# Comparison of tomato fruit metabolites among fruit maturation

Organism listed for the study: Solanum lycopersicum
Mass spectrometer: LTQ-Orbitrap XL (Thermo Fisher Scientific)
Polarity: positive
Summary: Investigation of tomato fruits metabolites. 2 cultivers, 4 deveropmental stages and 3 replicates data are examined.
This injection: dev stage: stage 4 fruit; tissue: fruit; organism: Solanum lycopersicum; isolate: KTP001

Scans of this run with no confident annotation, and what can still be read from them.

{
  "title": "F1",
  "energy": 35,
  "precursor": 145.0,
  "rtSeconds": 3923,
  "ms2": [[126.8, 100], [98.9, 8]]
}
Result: Best ion formula, uncertain: C6H9O4+. This spectrum alone may not be enough to confirm it.

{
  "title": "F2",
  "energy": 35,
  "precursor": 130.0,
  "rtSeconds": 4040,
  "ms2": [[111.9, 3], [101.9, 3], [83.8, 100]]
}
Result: Best ion formula, uncertain: C5H8NO3+. This spectrum alone may not be enough to confirm it.

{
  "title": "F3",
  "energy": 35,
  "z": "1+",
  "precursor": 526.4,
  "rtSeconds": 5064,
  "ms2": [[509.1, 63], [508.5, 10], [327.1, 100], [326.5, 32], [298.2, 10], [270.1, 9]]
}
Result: Best ion formula, uncertain: C27H60NO8+. This spectrum alone may not be enough to confirm it.

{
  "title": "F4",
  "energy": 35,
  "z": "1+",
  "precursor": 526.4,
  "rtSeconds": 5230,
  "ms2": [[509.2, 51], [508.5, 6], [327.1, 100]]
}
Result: Best ion formula, uncertain: C27H60NO8+. This spectrum alone may not be enough to confirm it.

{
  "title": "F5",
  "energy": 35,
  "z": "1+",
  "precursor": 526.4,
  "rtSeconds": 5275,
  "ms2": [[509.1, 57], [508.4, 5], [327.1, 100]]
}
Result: Best ion formula, uncertain: C27H60NO8+. This spectrum alone may not be enough to confirm it.

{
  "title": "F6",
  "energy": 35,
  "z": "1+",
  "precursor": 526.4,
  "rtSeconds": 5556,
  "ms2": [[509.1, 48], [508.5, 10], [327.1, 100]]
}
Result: Best ion formula, uncertain: C27H60NO8+. This spectrum alone may not be enough to confirm it.
